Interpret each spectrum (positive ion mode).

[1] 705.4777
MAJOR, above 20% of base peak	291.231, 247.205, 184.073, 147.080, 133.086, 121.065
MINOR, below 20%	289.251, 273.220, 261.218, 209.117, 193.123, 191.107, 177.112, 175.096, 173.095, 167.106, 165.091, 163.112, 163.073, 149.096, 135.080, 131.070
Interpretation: Fragments with one fitting formula: 149.096 C10H13O+, 131.070 C6H11O3+. No confident formula. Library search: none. Retention 862 s.

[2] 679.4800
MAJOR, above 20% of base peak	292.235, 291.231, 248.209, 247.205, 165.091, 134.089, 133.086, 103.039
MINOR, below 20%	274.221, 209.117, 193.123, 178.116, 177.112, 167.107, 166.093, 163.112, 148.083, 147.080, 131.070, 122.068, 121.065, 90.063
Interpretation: Fragments with one fitting formula: 131.070 C6H11O3+, 103.039 C4H7O3+. No confident formula. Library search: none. Retention 872 s.

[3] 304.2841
MAJOR, above 20% of base peak	304.284 [precursor]
MINOR, below 20%	286.273 [C17H36NO2+], 256.263 [C16H34NO+], 233.151, 122.081 [C4H12NO3+], 118.086 [C5H12NO2+]
Interpretation: [M+H]+ of C17H37NO3; a weak lead is N,N-bis(2-hydroxyethyl)tridecan-1-amine oxide, CCCCCCCCCCCCC[N+]([O-])(CCO)CCO or something close to it. Retention 905 s.
Possible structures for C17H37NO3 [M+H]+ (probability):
- N,N-bis(2-hydroxyethyl)tridecan-1-amine oxide, CCCCCCCCCCCCC[N+]([O-])(CCO)CCO (39%)
- not listed (61%)

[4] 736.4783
MAJOR, above 20% of base peak	719.477 [C37H69NO12+•], 676.500
MINOR, below 20%	720.088, 718.559, 675.472, 593.313 [C28H49O13+], 367.151, 335.204, 323.090, 317.215, 299.123, 291.174 [C21H23O+], 279.086 [C14H15O6+], 247.136, 235.042, 191.021
Interpretation: Tentative composition C37H70NO13+. This scan alone may not settle the call. Retention 917 s.

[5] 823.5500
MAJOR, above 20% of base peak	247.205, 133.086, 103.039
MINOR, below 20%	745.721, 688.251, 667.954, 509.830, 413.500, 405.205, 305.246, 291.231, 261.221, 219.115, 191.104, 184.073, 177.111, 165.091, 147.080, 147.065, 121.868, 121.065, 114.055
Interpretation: Fragments with one fitting formula: 121.065 C8H9O+, 103.039 C4H7O3+. No confident formula. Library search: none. Retention 904 s.

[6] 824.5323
MAJOR, above 20% of base peak	103.039 [C4H7O3+]
MINOR, below 20%	305.247, 291.231 [C19H31O2+], 261.221, 247.205 [C17H27O+], 235.118, 184.073, 177.112, 165.091 [C10H13O2+], 163.111, 149.096, 147.080 [C10H11O+], 147.065 [C6H11O4+], 133.086 [C6H13O3+], 131.070, 121.065 [C8H9O+]
Interpretation: Tentatively CCCCCCCCCc1ccc(OCCOCCOCCOCCOCCOCCOCCOCCOCCOCCOCCOCCOCC(=O)O)cc1 (C41H74O15, [M+NH4]+). Retention 897 s.
Possible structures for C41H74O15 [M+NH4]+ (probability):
- CCCCCCCCCc1ccc(OCCOCCOCCOCCOCCOCCOCCOCCOCCOCCOCCOCCOCC(=O)O)cc1 (67%)
- CCC(C)CCC(CC)c1ccc(OCCOCCOCCOCCOCCOCCOCCOCCOCCOCCOCCOCCOCC(=O)O)cc1 (7%)
- not listed (26%)

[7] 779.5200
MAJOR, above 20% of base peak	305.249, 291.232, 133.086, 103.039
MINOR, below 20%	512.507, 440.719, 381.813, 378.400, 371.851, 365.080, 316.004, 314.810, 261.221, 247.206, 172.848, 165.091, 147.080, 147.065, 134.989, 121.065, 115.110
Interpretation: Fragments with one fitting formula: 121.065 C8H9O+, 103.039 C4H7O3+. No confident formula. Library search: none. Retention 918 s.

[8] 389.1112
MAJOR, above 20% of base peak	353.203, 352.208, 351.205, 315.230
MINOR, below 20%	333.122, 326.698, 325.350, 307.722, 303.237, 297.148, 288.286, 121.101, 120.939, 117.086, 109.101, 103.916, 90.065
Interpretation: Fragments with one fitting formula: 121.101 C9H13+, 109.101 C8H13+. No confident formula. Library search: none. Retention 923 s.

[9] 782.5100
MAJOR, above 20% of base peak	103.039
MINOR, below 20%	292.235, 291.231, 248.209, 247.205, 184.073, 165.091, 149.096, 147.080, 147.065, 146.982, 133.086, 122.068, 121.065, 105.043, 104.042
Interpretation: Fragments with one fitting formula: 121.065 C8H9O+, 103.039 C4H7O3+. No confident formula. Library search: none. Retention 921 s.

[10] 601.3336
MAJOR, above 20% of base peak	351.204, 341.304 [C21H41O3+], 261.037 [C6H14O9P+], 233.150, 221.150, 173.020 [C3H10O6P+], 133.085 [C6H13O3+], 109.028 [C6H5O2+], 98.984 [H4O4P+]
MINOR, below 20%	565.391, 495.308 [C24H48O8P+], 465.294, 333.236, 315.227, 291.192, 204.213, 158.080, 153.013, 127.038 [C6H7O3+], 109.101 [C8H13+], 97.101 [C7H13+], 95.086 [C7H11+]
Interpretation: Likely the lipid LPI 18:0 (C27H53O12P, [M+H]+). Retention 881 s.

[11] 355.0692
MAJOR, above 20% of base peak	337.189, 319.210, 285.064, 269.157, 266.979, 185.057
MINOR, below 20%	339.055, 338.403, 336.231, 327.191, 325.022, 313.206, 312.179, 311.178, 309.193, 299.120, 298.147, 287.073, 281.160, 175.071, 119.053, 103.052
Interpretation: Reads as siloxane background ion. This scan alone may not settle the call. Retention 807 s.

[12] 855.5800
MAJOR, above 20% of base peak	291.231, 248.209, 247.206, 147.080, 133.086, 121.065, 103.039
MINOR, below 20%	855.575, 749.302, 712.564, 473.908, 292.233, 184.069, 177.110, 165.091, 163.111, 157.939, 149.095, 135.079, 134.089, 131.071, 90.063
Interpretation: Fragments with one fitting formula: 131.071 C6H11O3+, 103.039 C4H7O3+. No confident formula. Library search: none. Retention 835 s.

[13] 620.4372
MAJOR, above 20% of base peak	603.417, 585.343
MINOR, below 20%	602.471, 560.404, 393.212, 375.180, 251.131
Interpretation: The ion is C32H62NO10+. This scan alone may not settle the call. Retention 837 s.

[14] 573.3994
MAJOR, above 20% of base peak	291.231 [C19H31O2+], 247.205 [C17H27O+], 165.091 [C10H13O2+], 147.080 [C10H11O+], 133.086, 121.065 [C8H9O+]
MINOR, below 20%	289.252, 273.221, 209.117 [C12H17O3+], 193.123, 191.107 [C12H15O2+], 177.112, 167.106, 163.112 [C11H15O+], 149.096 [C10H13O+], 135.080 [C9H11O+], 131.070 [C6H11O3+], 119.049, 102.127
Interpretation: Tentatively CCCCCCCCCc1ccc(OCCOCCOCCOCCOCCOCCOCCOCCO)cc1 (C31H56O9, [M+H]+). Retention 887 s.
Possible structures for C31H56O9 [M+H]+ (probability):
- CCCCCCCCCc1ccc(OCCOCCOCCOCCOCCOCCOCCOCCO)cc1 (54%)
- CCCCCCC(C)(C)c1ccc(OCCOCCOCCOCCOCCOCCOCCOCCO)cc1 (3%)
- CCC(C)CCC(CC)c1ccc(OCCOCCOCCOCCOCCOCCOCCOCCO)cc1 (3%)
- not listed (40%)

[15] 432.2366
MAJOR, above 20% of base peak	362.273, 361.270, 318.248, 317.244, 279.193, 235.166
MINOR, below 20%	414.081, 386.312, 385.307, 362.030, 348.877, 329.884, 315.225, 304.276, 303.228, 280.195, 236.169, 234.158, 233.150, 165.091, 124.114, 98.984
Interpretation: Tentative composition C24H34NO6+. This scan alone may not settle the call. Some main peaks are unassigned, so the spectrum may be mixed. Retention 896 s.

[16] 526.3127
MAJOR, above 20% of base peak	341.304 [C21H41O3+], 227.200 [C14H27O2+], 106.050 [C3H8NO3+]
MINOR, below 20%	496.308, 495.304, 455.290, 420.315, 419.312, 385.273 [C18H42O6P+], 375.285, 354.300 [C21H40NO3+], 315.229, 285.148 [C18H21O3+], 281.127, 247.166, 246.154, 245.150, 234.154, 233.150, 173.020, 155.010 [C3H8O5P+], 133.086 [C6H13O3+]
Interpretation: Likely the lipid LPS 18:0 (C24H48NO9P, [M+H]+). Retention 898 s.

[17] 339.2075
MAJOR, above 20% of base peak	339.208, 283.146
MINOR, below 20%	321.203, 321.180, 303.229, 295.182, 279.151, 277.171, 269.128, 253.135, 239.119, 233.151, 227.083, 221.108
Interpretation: Precursor loses C4H8 to 283.146. Tentative formulas, best first: C19H32O3P+ (79% of fragment height); C20H32ClO2+ (79% of fragment height). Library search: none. Retention 805 s.

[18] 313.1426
MAJOR, above 20% of base peak	267.210, 149.023 [C8H5O3+], 91.054 [C7H7+]
MINOR, below 20%	313.138, 295.205, 295.170, 266.109, 225.163 [C17H21+], 211.148 [C16H19+], 185.098, 173.131, 169.104, 166.957, 147.117 [C11H15+], 121.116, 119.162
Interpretation: Likely Benzyl butyl phthalate, CCCCOC(=O)c1ccccc1C(=O)OCc1ccccc1 or a close isomer (C19H20O4, [M+H]+). Retention 805 s.
Possible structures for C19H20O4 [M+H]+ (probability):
- Benzyl butyl phthalate, CCCCOC(=O)c1ccccc1C(=O)OCc1ccccc1 (72%)
- not listed (28%)

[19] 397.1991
MAJOR, above 20% of base peak	207.102 [C12H15O3+], 135.080 [C9H11O+], 133.065 [C9H9O+], 119.086 [C9H11+], 101.023 [C4H5O3+]
MINOR, below 20%	263.128 [C15H19O4+], 208.105, 199.112 [C14H15O+], 173.096 [C12H13O+], 171.117 [C13H15+], 161.096 [C11H13O+], 157.101 [C12H13+], 149.096 [C10H13O+], 145.101 [C11H13+], 136.084, 133.101 [C10H13+], 129.055 [C6H9O3+], 120.089, 113.060 [C6H9O2+], 111.044 [C6H7O2+], 107.086 [C8H11+], 95.049 [C6H7O+]
Interpretation: Tentative composition C24H29O5+. Retention 839 s.
Possible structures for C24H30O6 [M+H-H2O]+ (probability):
- Dimethyldibenzylidene sorbitol, Cc1ccc(C2OC3COC(c4ccc(C)c(C)c4)OC3C(C(O)CO)O2)cc1C (10%)
- Cc1cc(C)cc(C2OC3COC(c4cc(C)cc(C)c4)OC3C(C(O)CO)O2)c1 (3%)
- not listed (87%)

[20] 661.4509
MAJOR, above 20% of base peak	291.231 [C19H31O2+], 247.205 [C17H27O+], 165.091 [C10H13O2+], 133.086 [C6H13O3+], 121.065 [C8H9O+]
MINOR, below 20%	289.251, 273.220 [C19H29O+], 209.117 [C12H17O3+], 193.122 [C12H17O2+], 191.106, 177.112 [C8H17O4+], 175.096, 163.112 [C11H15O+], 149.096 [C10H13O+], 147.080 [C10H11O+], 135.081, 131.070 [C6H11O3+]
Interpretation: [M+H]+ of C35H64O11; a weak lead is CCCCCCCCCc1ccc(OCCOCCOCCOCCOCCOCCOCCOCCOCCOCCO)cc1 or something close to it. Retention 866 s.
Possible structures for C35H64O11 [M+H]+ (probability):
- CCCCCCCCCc1ccc(OCCOCCOCCOCCOCCOCCOCCOCCOCCOCCO)cc1 (41%)
- CCCCCCCCCc1ccccc1OCCOCCOCCOCCOCCOCCOCCOCCOCCOCCO (4%)
- not listed (55%)

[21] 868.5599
MAJOR, above 20% of base peak	103.039 [C4H7O3+ (*CCOCC(=O)O)]
MINOR, below 20%	291.231 [C19H31O2+ (*CCOCCOc1ccc(CCCCCCCCC)cc1)], 273.221, 247.205 [C17H27O+ (*CCOc1ccc(CCCCCCCCC)cc1)], 235.118, 165.091 [C10H13O2+], 163.111, 149.096, 147.080 [C10H11O+], 147.065 [C6H11O4+ (*CCOCCOCC(=O)O)], 133.086 [C6H13O3+], 121.065 [C8H9O+]
Interpretation: Likely CCCCCCCCCc1ccc(OCCOCCOCCOCCOCCOCCOCCOCCOCCOCCOCCOCCOCCOCC(=O)O)cc1 (C43H78O16, [M+NH4]+). Retention 889 s.
Possible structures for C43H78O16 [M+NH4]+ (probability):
- CCCCCCCCCc1ccc(OCCOCCOCCOCCOCCOCCOCCOCCOCCOCCOCCOCCOCCOCC(=O)O)cc1 (75%)
- CCC(C)CCC(CC)c1ccc(OCCOCCOCCOCCOCCOCCOCCOCCOCCOCCOCCOCCOCCOCC(=O)O)cc1 (5%)
- not listed (20%)

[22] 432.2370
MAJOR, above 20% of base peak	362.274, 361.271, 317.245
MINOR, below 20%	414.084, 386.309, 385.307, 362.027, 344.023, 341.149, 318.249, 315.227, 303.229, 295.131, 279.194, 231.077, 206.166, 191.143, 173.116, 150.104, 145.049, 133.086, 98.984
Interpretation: Tentative composition C24H34NO6+. This scan alone may not settle the call. Some main peaks are unassigned, so the spectrum may be mixed. Retention 833 s.

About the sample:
Source: Homo sapiens
Acquired on: LTQ Orbitrap Velos
Preparation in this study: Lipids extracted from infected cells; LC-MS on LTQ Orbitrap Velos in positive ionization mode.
Sample metadata: material: cells; treatment: icSARS-CoV delta ORF6 mutant infection; method: lipidomics, positive ionization, LTQ Orbitrap Velos; time: 60 h post-infection; dose: MOI 5; strain: 2B4
Dataset: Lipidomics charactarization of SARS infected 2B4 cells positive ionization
Tags: proteomics
Accession: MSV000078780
